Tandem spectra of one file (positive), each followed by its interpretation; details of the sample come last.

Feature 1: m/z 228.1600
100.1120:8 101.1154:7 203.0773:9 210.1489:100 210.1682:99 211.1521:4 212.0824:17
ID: Ion formula probably C12H22NO3+. Some main peaks are unassigned, so the spectrum may be mixed. Retention 3042 s.

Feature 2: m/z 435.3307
182.1543:4[C11H20NO+] 209.1653:36[C12H21N2O+] 210.1493:25[C12H20NO2+] 226.1918:54[C12H24N3O+] 227.1952:7 228.1598:7[C12H22NO3+] 309.2542:5[C18H33N2O2+] 335.2451:9[C18H31N4O2+] 336.2286:100[C18H30N3O3+ loss of C6H13N] 337.2321:22 417.3234:33[C24H41N4O2+ loss of H2O] 418.3266:11 435.3340:24[C24H43N4O3+ precursor]
ID: Ion formula probably C24H43N4O3+. Another ion of the same compound would help confirm this. Confidence 0.55. Retention 2280 s.

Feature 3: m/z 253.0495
175.0026:76 225.0547:25[C14H9O3+ loss of CO] 253.0495:100[C15H9O4+ precursor]
ID: Ion formula probably C15H9O4+. Confidence 0.69. Retention 2807 s.
Candidates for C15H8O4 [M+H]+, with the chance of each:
4-benzoyl-2-benzofuran-1,3-dione, O=C1OC(=O)c2c1cccc2C(=O)c1ccccc1: 0.15
3-benzoyl-1-benzofuran-4,5-dione, O=C1C=Cc2occ(C(=O)c3ccccc3)c2C1=O: 0.15
5-benzoyl-2-benzofuran-1,3-dione, O=C(c1ccccc1)c1ccc2c(c1)C(=O)OC2=O: 0.03
something else: 0.67

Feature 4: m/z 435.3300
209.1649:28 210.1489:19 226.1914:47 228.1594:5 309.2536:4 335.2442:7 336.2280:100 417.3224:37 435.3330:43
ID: Formula candidates: C24H43N4O3+ (score 0.57, explains 97%). Top candidate: [M+H]+ of C24H42N4O3. If C24H43N4O3+: assigned ions: 417.3224 C24H41N4O2+, 336.2280 C18H30N3O3+, 335.2442 C18H31N4O2+, 228.1594 C12H22NO3+, 226.1914 C12H24N3O+, 210.1489 C12H20NO2+, 209.1649 C12H21N2O+. Retention 2821 s.

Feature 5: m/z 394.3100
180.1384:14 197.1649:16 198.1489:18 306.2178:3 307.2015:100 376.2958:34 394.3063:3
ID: Formula candidates: C20H45NO4P+ (score 0.65, explains 81%). Top candidate: [M+H]+ of C20H44NO4P. If C20H45NO4P+: fragment formulas: 376.2958 C20H43NO3P+, 307.2015 C15H32O4P+, 180.1384 C11H18NO+. Retention 2991 s.

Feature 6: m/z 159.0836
77.0053:18[C2H5OS+ loss of C6H10] 81.0698:4 117.0367:37[C5H9OS+ loss of C3H6] 131.0523:100[C6H11OS+ loss of C2H4] 141.0731:6[C8H13S+ loss of H2O] 149.0629:5
ID: C8H15OS+; most likely C8H14OS as [M+H]+. No structure assigned. Confidence 0.74. Retention 3344 s.

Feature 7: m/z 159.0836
77.0053:16[C2H5OS+ loss of C6H10] 81.0698:3 117.0366:40[C5H9OS+ loss of C3H6] 131.0523:100[C6H11OS+ loss of C2H4] 141.0731:5[C8H13S+ loss of H2O] 149.0629:6
ID: C8H15OS+; most likely C8H14OS as [M+H]+. No structure assigned. Confidence 0.74. Retention 3310 s.

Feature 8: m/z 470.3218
226.1438:3 245.1860:4[C12H25N2O3+] 337.2122:40[C18H29N2O4+] 355.2227:100[C18H31N2O5+] 434.3013:5[C24H40N3O4+ loss of 2 H2O] 452.0772:5 452.3117:77[C24H42N3O5+ loss of H2O]
ID: C24H44N3O6+; most likely C24H43N3O6 as [M+H]+. No structure assigned. Confidence 0.87. Retention 2497 s.

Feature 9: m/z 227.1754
100.1121:11[C6H14N+] 209.1647:100[C12H21N2O+ loss of H2O] 227.1755:15[C12H23N2O2+ precursor]
ID: C12H23N2O2+; most likely C12H22N2O2 as [M+H]+. No structure assigned. Confidence 0.80. Retention 3242 s.
Candidates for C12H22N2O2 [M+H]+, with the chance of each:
1,8-diazacyclotetradecane-2,7-dione, O=C1CCCCC(=O)NCCCCCCN1: 0.23
something else: 0.77

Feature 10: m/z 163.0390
79.0423:5 100.0272:5 105.0162:5 105.0337:6[C7H5O+ loss of C2H2O2] 107.0855:6 108.1489:5 120.0237:14 121.0645:8 129.9585:7 133.0285:100[C8H5O2+ loss of CH2O] 135.0437:11[C8H7O2+ loss of CO] 135.1164:5 145.0647:12 163.0392:17[C9H7O3+ precursor]
ID: Ion formula probably C9H7O3+. This spectrum alone may not be enough to confirm it. Confidence 0.81. Retention 3126 s.

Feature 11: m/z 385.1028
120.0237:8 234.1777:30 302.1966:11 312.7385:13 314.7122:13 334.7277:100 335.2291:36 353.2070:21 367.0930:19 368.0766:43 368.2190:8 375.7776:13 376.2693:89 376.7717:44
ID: Mass differences fit NH3 to 368.0766, H2O to 367.0930. Retention 2255 s.

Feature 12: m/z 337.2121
111.0441:4[C6H7O2+] 182.1540:7[C11H20NO+] 210.1488:100[C12H20NO2+] 337.2122:17[C18H29N2O4+ precursor]
ID: C18H29N2O4+; most likely C18H28N2O4 as [M+H]+. No structure assigned. Confidence 0.74. Retention 2615 s.

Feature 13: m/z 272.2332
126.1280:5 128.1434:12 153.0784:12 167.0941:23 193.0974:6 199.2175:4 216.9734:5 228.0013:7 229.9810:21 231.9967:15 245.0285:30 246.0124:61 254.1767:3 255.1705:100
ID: Not annotated. Retention 3399 s.

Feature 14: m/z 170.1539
71.0855:36[C5H11+ loss of C5H9NO] 71.9639:2 75.9213:2 79.0858:2 98.8541:2 100.0394:6 100.0757:11[C5H10NO+ loss of C5H10] 113.9317:2 120.0236:9 130.9546:2 136.0054:3 152.0703:3 152.1161:2 170.1540:100[C10H20NO+ precursor]
ID: Ion formula probably C10H20NO+. This spectrum alone may not be enough to confirm it. Confidence 0.78. Retention 2328 s.

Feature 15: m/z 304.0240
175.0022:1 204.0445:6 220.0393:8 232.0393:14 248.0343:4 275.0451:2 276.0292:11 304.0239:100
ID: Likely metal adduct ion. Confidence 0.57. Retention 3262 s.

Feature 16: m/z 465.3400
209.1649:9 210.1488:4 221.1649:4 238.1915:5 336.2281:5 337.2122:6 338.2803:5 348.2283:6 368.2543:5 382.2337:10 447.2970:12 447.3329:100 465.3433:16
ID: Formula candidates: C25H45N4O4+ (score 0.15, explains 81%). Retention 2313 s.

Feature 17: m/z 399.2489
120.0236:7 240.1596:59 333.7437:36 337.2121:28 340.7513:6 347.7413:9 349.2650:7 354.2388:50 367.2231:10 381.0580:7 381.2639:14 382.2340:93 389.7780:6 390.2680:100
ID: Ion formula probably C20H35N2O6+. Some main peaks are unassigned, so the spectrum may be mixed. Retention 2724 s.

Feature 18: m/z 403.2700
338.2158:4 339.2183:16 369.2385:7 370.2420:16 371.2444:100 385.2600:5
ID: Ion formula probably C20H37N2O6+. What was isolated is the M+2 isotope of that ion. Retention 3044 s.

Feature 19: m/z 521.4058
168.1750:5[C11H22N+] 209.1653:11[C12H21N2O+] 277.2280:6[C17H29N2O+] 294.2546:8[C17H32N3O+] 295.2385:11[C17H31N2O2+] 336.2286:10[C18H30N3O3+] 394.3436:5[C23H44N3O2+] 404.2913:5[C23H38N3O3+] 435.3339:14[C24H43N4O3+ loss of C5H10O] 453.3445:28[C24H45N4O4+ loss of C5H8] 503.3963:100[C29H51N4O3+ loss of H2O] 521.4069:48[C29H53N4O4+ precursor]
ID: C29H53N4O4+; most likely C29H52N4O4 as [M+H]+. No structure assigned. Confidence 0.82. Retention 3337 s.

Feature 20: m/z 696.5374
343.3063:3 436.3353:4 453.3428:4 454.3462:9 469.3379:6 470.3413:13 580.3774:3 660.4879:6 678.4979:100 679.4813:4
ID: Ion formula probably C36H70N7O6+. Another ion of the same compound would help confirm this. Retention 2654 s.

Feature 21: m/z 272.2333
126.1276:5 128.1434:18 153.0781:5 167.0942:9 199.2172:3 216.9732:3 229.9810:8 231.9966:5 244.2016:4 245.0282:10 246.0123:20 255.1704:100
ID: Unassigned. Retention 3318 s.

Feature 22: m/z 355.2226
210.1489:17[C12H20NO2+] 227.1755:4[C12H23N2O2+] 228.1595:5[C12H22NO3+] 337.2119:100[C18H29N2O4+ loss of H2O] 355.2227:12[C18H31N2O5+ precursor]
ID: Ion formula probably C18H31N2O5+. Confidence 0.81. Retention 2236 s.

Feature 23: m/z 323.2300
161.1326:5[C12H17+] 178.1591:3 251.0340:4 288.1959:3 295.0238:6 304.0242:4 305.0278:3 305.2222:100[C18H29N2O2+ loss of H2O] 323.2328:12[C18H31N2O3+ precursor]
ID: Ion formula probably C18H31N2O3+. Confidence 0.54. Retention 2583 s.

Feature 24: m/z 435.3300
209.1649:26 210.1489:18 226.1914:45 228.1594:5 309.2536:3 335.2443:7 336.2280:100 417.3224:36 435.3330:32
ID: Formula candidates: C24H43N4O3+ (score 0.57, explains 100%). Top candidate: [M+H]+ of C24H42N4O3. If C24H43N4O3+: peaks explained: 417.3224 C24H41N4O2+, 336.2280 C18H30N3O3+, 335.2443 C18H31N4O2+, 228.1594 C12H22NO3+, 226.1914 C12H24N3O+, 210.1489 C12H20NO2+, 209.1649 C12H21N2O+. Retention 3186 s.

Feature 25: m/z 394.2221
191.1067:4[C12H15O2+] 209.1173:49[C12H17O3+] 377.1134:4 377.1960:100[C21H29O6+ loss of NH3]
ID: [M+NH4]+ of C21H28O6; probably Bisphenol A bis(2,3-dihydroxypropyl) ether, CC(C)(c1ccc(OCC(O)CO)cc1)c1ccc(OCC(O)CO)cc1 or a near isomer. Class: Benzene and substituted derivatives. Confidence 0.89. Retention 3238 s.
Candidates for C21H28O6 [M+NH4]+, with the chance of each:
Bisphenol A bis(2,3-dihydroxypropyl) ether, CC(C)(c1ccc(OCC(O)CO)cc1)c1ccc(OCC(O)CO)cc1: 0.34
something else: 0.66

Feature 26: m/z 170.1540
59.0166:1 71.0855:34[C5H11+ loss of C5H9NO] 75.8778:1 86.9105:1 90.8682:1 91.8854:2 100.0757:10[C5H10NO+ loss of C5H10] 120.0238:2 153.1352:1 170.1540:100[C10H20NO+ precursor]
ID: C10H20NO+; most likely C10H19NO as [M+H]+. No structure assigned. Confidence 0.82. Retention 3377 s.

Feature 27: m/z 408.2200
155.0703:10[C8H11O3+] 173.0808:7[C8H13O4+] 191.0914:13[C8H15O5+] 241.1071:5 259.1176:72[C12H19O6+] 277.1281:74[C12H21O7+] 345.1544:40[C16H25O8+ loss of C2H9NO] 363.1650:100[C16H27O9+ loss of C2H7N] 363.2511:3 389.2802:5 390.2835:3
ID: C18H34NO9+; most likely C18H30O9 as [M+NH4]+. No structure assigned. Class: Carboxylic acids and derivatives. Confidence 0.77. Retention 3019 s.
Candidates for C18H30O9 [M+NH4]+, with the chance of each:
CCOC(=O)CC(C)OC(=O)CC(C)OC(=O)CC(C)OC(=O)CC(C)O (in silico): 0.18
something else: 0.82

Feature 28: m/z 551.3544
210.1493:4 244.2025:8[C12H26N3O2+] 308.1610:17[C15H22N3O4+] 336.2287:3 337.2128:23[C18H29N2O4+] 354.2394:15[C18H32N3O4+] 407.2661:6[C21H35N4O4+] 424.2926:18[C21H38N5O4+] 516.3191:4 533.3458:21[C27H45N6O5+ loss of H2O] 534.3294:100[C27H44N5O6+ loss of NH3] 551.3561:15[C27H47N6O6+ precursor]
ID: Ion formula probably C27H47N6O6+. Confidence 0.55. Retention 2503 s.

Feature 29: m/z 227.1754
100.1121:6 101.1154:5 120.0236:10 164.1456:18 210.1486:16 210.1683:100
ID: Ion formula probably C12H23N2O2+. Another ion of the same compound would help confirm this. Some main peaks are unassigned, so the spectrum may be mixed. Retention 2691 s.

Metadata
Source given for the study: environmental samples
Mass spectrometer: LTQ Orbitrap Velos Pro
Study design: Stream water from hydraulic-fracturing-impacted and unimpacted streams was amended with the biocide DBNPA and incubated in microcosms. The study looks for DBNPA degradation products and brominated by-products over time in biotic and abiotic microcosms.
Treatment: DBNPA biocide
Microcosm type: abiotic
Health: hydraulic fracturing impacted
Setting: Alex Branch stream
Time: day 7
Material: stream water
Title: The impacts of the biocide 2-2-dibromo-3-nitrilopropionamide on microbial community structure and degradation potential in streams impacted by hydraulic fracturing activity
